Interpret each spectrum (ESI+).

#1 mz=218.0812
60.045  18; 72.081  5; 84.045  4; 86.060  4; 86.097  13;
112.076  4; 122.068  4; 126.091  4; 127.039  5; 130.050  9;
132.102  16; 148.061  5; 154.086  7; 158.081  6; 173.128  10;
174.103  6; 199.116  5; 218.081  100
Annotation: By mass alone: 86.060 C4H8NO+, 84.045 C4H6NO+, 60.045 C2H6NO+. Formula: undetermined. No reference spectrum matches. Observed at 0.7 min.

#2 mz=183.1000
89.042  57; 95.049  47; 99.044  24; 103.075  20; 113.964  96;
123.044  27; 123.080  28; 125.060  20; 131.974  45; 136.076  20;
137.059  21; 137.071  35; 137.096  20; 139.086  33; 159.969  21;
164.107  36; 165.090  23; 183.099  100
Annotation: Ion formula probably C6H11N6O+. A better scan would help confirm this. Observed at 0.8 min.

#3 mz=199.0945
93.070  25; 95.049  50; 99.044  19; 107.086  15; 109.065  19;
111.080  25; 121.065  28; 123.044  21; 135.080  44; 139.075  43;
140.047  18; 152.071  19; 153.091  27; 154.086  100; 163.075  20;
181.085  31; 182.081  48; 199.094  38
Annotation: Formula: undetermined. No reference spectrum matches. Observed at 0.6 min.

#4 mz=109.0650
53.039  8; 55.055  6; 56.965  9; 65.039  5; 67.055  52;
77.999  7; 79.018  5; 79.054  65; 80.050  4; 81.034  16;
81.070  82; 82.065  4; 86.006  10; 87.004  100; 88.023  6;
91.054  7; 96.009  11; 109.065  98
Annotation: The ion is C7H9O+. Observed at 0.7 min.
Peaks:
53.039 C4H5+ (loss of C3H4O)
55.055 C4H7+ (loss of C3H2O)
65.039 C5H5+ (loss of C2H4O)
67.055 C5H7+ (loss of C2H2O)
79.018 C5H3O+ (loss of C2H6)
79.054 C6H7+ (loss of CH2O)
81.034 C5H5O+ (loss of C2H4)
81.070 C6H9+ (loss of CO)
91.054 C7H7+ (loss of H2O)
109.065 precursor

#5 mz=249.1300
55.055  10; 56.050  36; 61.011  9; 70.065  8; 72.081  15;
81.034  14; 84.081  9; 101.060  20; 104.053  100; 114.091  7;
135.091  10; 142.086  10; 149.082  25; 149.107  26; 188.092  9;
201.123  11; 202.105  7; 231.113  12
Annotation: By mass alone: 135.091 C8H11N2+, 55.055 C4H7+. Formula: undetermined. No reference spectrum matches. Observed at 0.7 min.

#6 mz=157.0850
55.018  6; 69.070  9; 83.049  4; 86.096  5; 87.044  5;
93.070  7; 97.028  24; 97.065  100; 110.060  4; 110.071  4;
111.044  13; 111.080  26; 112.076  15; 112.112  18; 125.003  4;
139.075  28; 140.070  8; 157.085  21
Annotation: C8H13O3+; most likely C8H12O3 as [M+H]+. No structure assigned. A better scan would help confirm this. Observed at 0.7 min.
Peaks:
55.018 C3H3O+
69.070 C5H9+ (loss of C3H4O3)
87.044 C4H7O2+ (loss of C4H6O)
93.070 C7H9+ (loss of CH2O2 + H2O)
97.028 C5H5O2+ (loss of C3H8O)
97.065 C6H9O+ (loss of C2H4O2)
111.044 C6H7O2+ (loss of C2H6O)
111.080 C7H11O+ (loss of CH2O2)
139.075 C8H11O2+ (loss of H2O)
157.085 precursor

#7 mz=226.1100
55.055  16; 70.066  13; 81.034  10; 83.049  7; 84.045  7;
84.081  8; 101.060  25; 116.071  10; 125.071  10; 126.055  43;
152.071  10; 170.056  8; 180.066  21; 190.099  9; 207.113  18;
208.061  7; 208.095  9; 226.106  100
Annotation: C11H16NO4+; most likely C11H15NO4 as [M+H]+. No structure assigned. Observed at 0.7 min.
Peaks:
55.055 C4H7+
70.066 C4H8N+
81.034 C5H5O+
83.049 C5H7O+
84.045 C4H6NO+
84.081 C5H10N+
101.060 C5H9O2+
116.071 C5H10NO2+
126.055 C6H8NO2+
152.071 C8H10NO2+ (loss of C3H6O2)
170.056 C8H10O4+•
180.066 C9H10NO3+ (loss of C2H6O)
226.106 precursor

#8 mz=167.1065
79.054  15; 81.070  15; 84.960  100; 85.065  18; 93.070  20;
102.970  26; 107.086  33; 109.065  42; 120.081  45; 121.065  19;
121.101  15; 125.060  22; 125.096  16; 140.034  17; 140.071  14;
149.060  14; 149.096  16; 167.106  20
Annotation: Mass differences fit H2O to 149.096, C3H6 to 125.060, C2H6O to 121.065, C2H4O2 to 107.086. By mass alone: 120.081 C8H10N+, 107.086 C8H11+, 93.070 C7H9+, 81.070 C6H9+, 79.054 C6H7+. Formula: undetermined. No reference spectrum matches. Observed at 0.7 min.

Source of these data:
Organism: Homo sapiens
Instrument: Q Exactive
Study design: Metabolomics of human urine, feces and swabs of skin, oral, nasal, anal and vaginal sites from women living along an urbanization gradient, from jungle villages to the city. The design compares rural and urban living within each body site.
Run details: extract: ethanol-water (9:1); clinical group: healthy; method: C18 positive ESI, Q Exactive; material: feces
Title: Amerindians UrbanizationGradient
Tags: feces, urine, skin, urban
Repository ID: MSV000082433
